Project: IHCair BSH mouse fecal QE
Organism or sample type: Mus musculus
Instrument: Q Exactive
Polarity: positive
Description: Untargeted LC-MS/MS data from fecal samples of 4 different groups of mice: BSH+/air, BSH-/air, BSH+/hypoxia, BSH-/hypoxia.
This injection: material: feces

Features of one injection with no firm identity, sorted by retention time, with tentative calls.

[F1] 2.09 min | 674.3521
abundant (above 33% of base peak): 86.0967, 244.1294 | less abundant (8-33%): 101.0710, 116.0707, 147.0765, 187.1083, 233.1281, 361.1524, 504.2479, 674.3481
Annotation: Ion C30H49N7NaO9+, likely [M+Na]+ of C30H49N7O9; structure open. This ion alone may not settle the call.
Peak assignments: 86.0967 C5H12N+; 101.0710 C4H9N2O+; 116.0707 C5H10NO2+; 147.0765 C5H11N2O3+; 187.1083 C8H15N2O3+; 233.1281 C13H17N2O2+; 674.3481 precursor

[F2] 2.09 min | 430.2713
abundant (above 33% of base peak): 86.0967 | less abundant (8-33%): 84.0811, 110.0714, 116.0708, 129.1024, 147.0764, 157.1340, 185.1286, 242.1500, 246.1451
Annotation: Ion formula probably C24H36N3O4+.
Peak assignments: 84.0811 C5H10N+; 86.0967 C5H12N+; 110.0714 C5H8N3+; 116.0708 C5H10NO2+; 129.1024 C6H13N2O+; 147.0764 C5H11N2O3+; 157.1340 C8H17N2O+; 185.1286 C9H17N2O2+; 242.1500 C11H20N3O3+; 246.1451 C10H20N3O4+

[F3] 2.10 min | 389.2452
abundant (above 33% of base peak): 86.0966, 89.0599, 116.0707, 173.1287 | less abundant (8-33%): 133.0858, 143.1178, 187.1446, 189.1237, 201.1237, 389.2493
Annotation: Fragments with one fitting formula: 173.1287 C8H17N2O2+, 143.1178 C7H15N2O+, 133.0858 C6H13O3+, 116.0707 C5H10NO2+, 89.0599 C4H9O2+, 86.0966 C5H12N+. Commonly read as 133.0858 (polyethylene glycol unit), 89.0599 (polyethylene glycol unit), 86.0966 (leucine or isoleucine immonium), though other structures fit. No confident formula. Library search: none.

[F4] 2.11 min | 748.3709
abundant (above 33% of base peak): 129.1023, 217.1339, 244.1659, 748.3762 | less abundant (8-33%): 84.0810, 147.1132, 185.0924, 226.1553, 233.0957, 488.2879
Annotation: Fragments with one fitting formula: 147.1132 C6H15N2O2+, 129.1023 C6H13N2O+, 84.0810 C5H10N+. Commonly read as 84.0810 (lysine or pipecolate immonium), though other structures fit. Ranked ion formulas (unconfirmed): C43H50N5O7+ (97% of fragment height). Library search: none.

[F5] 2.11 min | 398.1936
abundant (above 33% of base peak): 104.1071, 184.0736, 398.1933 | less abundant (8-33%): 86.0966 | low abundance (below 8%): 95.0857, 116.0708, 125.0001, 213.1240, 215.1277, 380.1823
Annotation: Ion C16H33NO8P+, likely [M+H]+ of C16H32NO8P; structure open. Class: Glycerophospholipids. This scan alone may not settle the call.
Candidates for C16H32NO8P [M+H]+, with the chance of each: CCCC(=O)OCC(COP(=O)([O-])OCC[N+](C)(C)C)OC(=O)CCC 0.13; CCCCCC(=O)OCC(COP(=O)([O-])OCC[N+](C)(C)C)OC(C)=O 0.06; other 0.81
Peak assignments: 86.0966 C5H12N+; 95.0857 C7H11+; 104.1071 C5H14NO+; 116.0708 C5H10NO2+; 125.0001 C2H6O4P+; 184.0736 C5H15NO4P+; 215.1277 C11H19O4+; 380.1823 C16H31NO7P+ (H2O lost); 398.1933 precursor

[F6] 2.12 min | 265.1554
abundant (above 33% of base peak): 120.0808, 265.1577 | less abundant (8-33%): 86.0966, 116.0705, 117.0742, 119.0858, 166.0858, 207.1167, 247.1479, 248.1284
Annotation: Neutral losses: NH3 to 248.1284. Ranked ion formulas (unconfirmed): C14H21N2O3+ (52% of fragment height). If right, neutral C14H20N2O3, [M+H]+. Assuming C14H21N2O3+: fragment formulas: 248.1284 C14H18NO3+, 166.0858 C9H12NO2+, 120.0808 C8H10N+, 119.0858 C9H11+, 116.0705 C5H10NO2+, 86.0966 C5H12N+. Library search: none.

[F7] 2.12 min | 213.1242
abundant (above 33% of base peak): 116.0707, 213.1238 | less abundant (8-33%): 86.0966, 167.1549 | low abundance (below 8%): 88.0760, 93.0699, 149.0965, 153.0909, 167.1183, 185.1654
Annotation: [M+H]+ of C10H16N2O3; a weak lead is Pro-Pro, O=C(O)C1CCCN1C(=O)C1CCCN1 or something close to it. Class: Carboxylic acids and derivatives.
Candidates for C10H16N2O3 [M+H]+, with the chance of each: Pro-Pro, O=C(O)C1CCCN1C(=O)C1CCCN1 0.55; other 0.45
Peak assignments: 86.0966 C5H12N+; 88.0760 C4H10NO+; 93.0699 C7H9+; 116.0707 C5H10NO2+ (C5H7NO lost); 153.0909 C9H13O2+ (CH4N2O lost); 167.1183 C9H15N2O+ (CH2O2 lost); 213.1238 precursor

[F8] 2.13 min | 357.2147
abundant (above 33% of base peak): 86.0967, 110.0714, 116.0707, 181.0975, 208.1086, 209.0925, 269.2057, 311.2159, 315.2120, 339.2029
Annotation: Fragments with one fitting formula: 116.0707 C5H10NO2+, 110.0714 C5H8N3+, 86.0967 C5H12N+. Commonly read as 110.0714 (histidine immonium), 86.0967 (leucine or isoleucine immonium), though other structures fit. No confident formula. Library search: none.
